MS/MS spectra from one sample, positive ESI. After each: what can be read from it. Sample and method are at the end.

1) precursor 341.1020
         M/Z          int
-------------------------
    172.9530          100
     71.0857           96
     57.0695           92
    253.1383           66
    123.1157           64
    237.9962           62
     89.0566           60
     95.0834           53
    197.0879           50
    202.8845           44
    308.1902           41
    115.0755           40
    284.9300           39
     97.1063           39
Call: By mass alone: 123.1157 C9H15+, 115.0755 C6H11O2+, 71.0857 C5H11+, 57.0695 C4H9+. Retention time: 1293 s.

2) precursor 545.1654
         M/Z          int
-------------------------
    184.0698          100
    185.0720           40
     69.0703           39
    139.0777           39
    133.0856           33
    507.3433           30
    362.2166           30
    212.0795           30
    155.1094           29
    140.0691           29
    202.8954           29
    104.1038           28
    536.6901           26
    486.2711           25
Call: By mass alone: 69.0703 C5H9+. Retention time: 1295 s.

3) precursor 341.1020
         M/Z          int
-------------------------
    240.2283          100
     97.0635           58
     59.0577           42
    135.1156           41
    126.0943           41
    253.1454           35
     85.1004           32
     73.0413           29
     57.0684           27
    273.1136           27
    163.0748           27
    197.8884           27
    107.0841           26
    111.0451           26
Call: By mass alone: 135.1156 C10H15+, 85.1004 C6H13+. Retention time: 1297 s.

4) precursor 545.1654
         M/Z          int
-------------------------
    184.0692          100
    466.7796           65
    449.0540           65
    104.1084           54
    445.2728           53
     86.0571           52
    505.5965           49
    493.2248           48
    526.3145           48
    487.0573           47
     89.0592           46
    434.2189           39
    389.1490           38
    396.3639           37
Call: By mass alone: 89.0592 C4H9O2+. Retention time: 1298 s.

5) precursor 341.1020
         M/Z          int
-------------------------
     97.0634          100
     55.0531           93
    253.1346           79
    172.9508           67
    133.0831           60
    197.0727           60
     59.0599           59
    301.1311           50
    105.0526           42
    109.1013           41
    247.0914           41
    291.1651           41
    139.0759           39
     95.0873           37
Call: Best ion formula, uncertain: C19H17O6+. The call may need more than this one scan. Much of the strong signal is not assigned to this ion. Retention time: 1307 s.

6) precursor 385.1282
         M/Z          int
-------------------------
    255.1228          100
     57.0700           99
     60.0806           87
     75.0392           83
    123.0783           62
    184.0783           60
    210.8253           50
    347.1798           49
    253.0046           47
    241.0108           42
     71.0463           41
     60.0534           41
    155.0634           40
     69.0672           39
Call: By mass alone: 60.0806 C3H10N+, 57.0700 C4H9+. Retention time: 1310 s.

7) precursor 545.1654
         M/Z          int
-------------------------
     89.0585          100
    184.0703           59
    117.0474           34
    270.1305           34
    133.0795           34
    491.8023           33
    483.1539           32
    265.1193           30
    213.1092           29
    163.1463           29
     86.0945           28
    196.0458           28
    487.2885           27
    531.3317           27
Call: By mass alone: 89.0585 C4H9O2+. Retention time: 1313 s.

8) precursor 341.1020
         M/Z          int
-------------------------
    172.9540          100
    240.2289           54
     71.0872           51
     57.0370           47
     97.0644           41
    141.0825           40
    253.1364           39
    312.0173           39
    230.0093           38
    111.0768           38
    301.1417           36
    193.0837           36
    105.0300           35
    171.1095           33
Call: Unassigned. Retention time: 1318 s.

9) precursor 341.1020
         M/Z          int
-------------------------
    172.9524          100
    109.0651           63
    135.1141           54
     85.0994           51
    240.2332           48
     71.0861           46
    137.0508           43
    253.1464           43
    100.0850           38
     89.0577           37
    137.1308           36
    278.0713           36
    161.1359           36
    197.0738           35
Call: By mass alone: 109.0651 C7H9O+, 71.0861 C5H11+. Retention time: 1325 s.

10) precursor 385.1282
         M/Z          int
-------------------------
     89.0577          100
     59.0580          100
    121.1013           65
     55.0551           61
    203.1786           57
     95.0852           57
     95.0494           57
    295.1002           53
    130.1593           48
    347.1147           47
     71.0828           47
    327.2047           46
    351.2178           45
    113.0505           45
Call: By mass alone: 130.1593 C8H20N+, 121.1013 C9H13+, 95.0852 C7H11+, 95.0494 C6H7O+. Retention time: 1328 s.

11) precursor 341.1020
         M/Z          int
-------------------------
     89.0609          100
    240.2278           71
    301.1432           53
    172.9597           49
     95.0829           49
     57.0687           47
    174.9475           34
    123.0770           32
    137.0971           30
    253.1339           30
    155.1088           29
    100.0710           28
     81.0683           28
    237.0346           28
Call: Unknown. Retention time: 1329 s.

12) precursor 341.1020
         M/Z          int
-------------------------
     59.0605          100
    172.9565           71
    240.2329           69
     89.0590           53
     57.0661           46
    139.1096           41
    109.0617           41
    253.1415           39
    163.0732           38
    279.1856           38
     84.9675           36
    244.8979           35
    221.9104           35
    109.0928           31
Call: By mass alone: 89.0590 C4H9O2+, 59.0605 C2H7N2+. Retention time: 1332 s.

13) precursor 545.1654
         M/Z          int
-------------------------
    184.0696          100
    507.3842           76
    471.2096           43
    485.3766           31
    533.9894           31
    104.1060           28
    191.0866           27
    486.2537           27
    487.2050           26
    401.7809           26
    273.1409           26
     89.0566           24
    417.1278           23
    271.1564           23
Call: By mass alone: 104.1060 C5H14NO+. Retention time: 1334 s.

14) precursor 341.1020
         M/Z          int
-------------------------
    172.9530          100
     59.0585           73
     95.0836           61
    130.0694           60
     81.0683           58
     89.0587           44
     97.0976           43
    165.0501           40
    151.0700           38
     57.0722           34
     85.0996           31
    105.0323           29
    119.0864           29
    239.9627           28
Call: By mass alone: 89.0587 C4H9O2+. Retention time: 1336 s.

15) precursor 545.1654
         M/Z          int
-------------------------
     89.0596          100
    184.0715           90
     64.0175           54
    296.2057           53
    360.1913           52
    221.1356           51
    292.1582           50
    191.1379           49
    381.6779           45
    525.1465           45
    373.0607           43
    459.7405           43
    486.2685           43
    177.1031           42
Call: By mass alone: 89.0596 C4H9O2+, 64.0175 C4H2N+. Retention time: 1337 s.

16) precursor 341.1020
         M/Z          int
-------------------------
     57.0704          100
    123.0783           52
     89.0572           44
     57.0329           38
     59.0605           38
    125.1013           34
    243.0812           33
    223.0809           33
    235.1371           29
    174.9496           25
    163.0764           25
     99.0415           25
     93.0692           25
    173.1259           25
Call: By mass alone: 93.0692 C7H9+, 59.0605 C2H7N2+, 57.0704 C4H9+, 57.0329 C3H5O+. Retention time: 1339 s.

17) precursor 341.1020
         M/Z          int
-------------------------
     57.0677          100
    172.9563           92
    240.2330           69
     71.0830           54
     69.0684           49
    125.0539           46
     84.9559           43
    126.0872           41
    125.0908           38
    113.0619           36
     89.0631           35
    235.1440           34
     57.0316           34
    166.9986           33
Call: Not annotated. Retention time: 1346 s.

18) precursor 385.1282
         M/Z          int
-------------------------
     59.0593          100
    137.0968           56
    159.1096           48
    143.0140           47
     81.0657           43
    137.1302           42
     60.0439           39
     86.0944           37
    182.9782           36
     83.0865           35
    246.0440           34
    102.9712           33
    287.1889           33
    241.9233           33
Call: By mass alone: 60.0439 C2H6NO+, 59.0593 C2H7N2+. Retention time: 1349 s.

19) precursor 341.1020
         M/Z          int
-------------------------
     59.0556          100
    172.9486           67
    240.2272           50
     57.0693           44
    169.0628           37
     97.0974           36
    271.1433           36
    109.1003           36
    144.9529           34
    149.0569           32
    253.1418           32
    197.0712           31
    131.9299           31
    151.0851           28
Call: By mass alone: 109.1003 C8H13+, 57.0693 C4H9+. Retention time: 1350 s.

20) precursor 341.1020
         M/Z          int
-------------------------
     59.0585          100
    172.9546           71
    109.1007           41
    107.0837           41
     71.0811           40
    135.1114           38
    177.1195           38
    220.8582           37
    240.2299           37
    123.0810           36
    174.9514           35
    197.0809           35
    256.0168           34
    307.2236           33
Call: By mass alone: 123.0810 C8H11O+, 109.1007 C8H13+. Retention time: 1353 s.

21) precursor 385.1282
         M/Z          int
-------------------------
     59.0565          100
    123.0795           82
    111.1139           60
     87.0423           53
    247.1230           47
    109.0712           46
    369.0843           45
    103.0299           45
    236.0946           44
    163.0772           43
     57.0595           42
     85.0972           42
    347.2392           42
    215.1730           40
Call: Unknown. Retention time: 1356 s.

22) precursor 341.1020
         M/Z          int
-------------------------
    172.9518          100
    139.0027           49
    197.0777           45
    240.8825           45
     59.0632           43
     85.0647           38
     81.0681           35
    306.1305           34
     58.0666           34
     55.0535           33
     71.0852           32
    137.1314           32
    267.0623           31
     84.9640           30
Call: By mass alone: 137.1314 C10H17+, 71.0852 C5H11+, 55.0535 C4H7+. Retention time: 1357 s.

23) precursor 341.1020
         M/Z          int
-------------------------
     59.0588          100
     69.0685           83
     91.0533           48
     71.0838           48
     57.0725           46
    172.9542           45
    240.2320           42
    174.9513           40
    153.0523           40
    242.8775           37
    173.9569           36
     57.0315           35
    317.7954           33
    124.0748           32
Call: By mass alone: 91.0533 C7H7+. Retention time: 1367 s.

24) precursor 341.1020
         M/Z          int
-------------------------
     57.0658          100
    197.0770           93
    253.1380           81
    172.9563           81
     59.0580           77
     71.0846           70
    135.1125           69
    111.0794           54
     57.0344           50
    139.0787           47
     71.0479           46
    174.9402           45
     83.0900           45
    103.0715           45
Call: Best ion formula, uncertain: C19H17O6+. Much of the strong signal is not assigned to this ion. Retention time: 1371 s.

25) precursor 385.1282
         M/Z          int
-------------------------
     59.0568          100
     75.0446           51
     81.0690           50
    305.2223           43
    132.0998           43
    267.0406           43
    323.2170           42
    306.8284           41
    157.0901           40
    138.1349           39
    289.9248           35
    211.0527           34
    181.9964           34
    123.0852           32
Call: By mass alone: 81.0690 C6H9+, 75.0446 C3H7O2+. Retention time: 1373 s.

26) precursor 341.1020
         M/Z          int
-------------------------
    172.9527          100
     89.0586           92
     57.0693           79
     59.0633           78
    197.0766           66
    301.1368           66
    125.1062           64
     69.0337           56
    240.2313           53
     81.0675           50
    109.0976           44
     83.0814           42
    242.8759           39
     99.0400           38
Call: Best ion formula, uncertain: C19H17O6+. Much of the strong signal is not assigned to this ion. Retention time: 1378 s.

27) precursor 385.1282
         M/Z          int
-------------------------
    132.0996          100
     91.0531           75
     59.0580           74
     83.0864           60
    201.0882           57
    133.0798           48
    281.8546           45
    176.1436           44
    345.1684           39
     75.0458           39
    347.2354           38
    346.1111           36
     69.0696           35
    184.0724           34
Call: By mass alone: 91.0531 C7H7+, 69.0696 C5H9+. Retention time: 1380 s.

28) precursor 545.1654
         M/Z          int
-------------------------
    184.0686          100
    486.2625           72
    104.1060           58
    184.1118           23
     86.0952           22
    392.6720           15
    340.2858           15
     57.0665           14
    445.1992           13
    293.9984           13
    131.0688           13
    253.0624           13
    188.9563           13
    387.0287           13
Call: By mass alone: 104.1060 C5H14NO+, 86.0952 C5H12N+. Retention time: 1386 s.

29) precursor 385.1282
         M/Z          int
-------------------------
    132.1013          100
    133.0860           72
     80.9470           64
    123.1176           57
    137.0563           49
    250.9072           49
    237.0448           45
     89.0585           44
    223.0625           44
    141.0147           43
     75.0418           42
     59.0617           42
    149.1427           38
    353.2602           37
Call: By mass alone: 133.0860 C6H13O3+, 89.0585 C4H9O2+. Retention time: 1387 s.

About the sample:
Organism or sample type: Homo sapiens
Instrument: 6520 Quadrupole Time-of-Flight LC/MS
Preparation in this study: Curcumin incubated with human liver microsomes in vitro; analysed by LC-QTOF MS on an Agilent 6520.
Study design: In vitro metabolism of curcumin by human liver microsomes, analysed by LC-MS to detect curcumin metabolites.
Treatment: curcumin
Material: human liver microsomes
Setting: in vitro incubation
Study: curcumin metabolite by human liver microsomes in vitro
Tags: curcumin, metabolite
